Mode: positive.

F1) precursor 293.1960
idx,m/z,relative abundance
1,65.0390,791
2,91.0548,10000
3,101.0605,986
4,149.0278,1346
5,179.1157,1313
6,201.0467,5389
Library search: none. No formula scored well. Fragments with one fitting formula: 101.0605 C5H9O2+, 91.0548 C7H7+, 65.0390 C5H5+. Often a marker: 91.0548 (benzyl or tropylium); isomers are possible. RT 2164 s.

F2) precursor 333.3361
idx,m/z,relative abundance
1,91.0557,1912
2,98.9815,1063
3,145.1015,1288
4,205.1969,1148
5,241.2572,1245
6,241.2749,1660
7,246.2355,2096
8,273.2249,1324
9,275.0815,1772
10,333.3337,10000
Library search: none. No formula scored well. RT 2154 s.

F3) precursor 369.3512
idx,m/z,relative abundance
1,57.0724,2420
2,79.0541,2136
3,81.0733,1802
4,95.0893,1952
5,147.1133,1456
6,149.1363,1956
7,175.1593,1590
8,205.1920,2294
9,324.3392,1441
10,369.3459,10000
The ion is C27H45+. A better scan would help confirm this. RT 2163 s.

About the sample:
Source given for the study: vinegar
Mass spectrometer: Agilent 5977B,  TripleTOF5600
Material: commercial vinegar
Project: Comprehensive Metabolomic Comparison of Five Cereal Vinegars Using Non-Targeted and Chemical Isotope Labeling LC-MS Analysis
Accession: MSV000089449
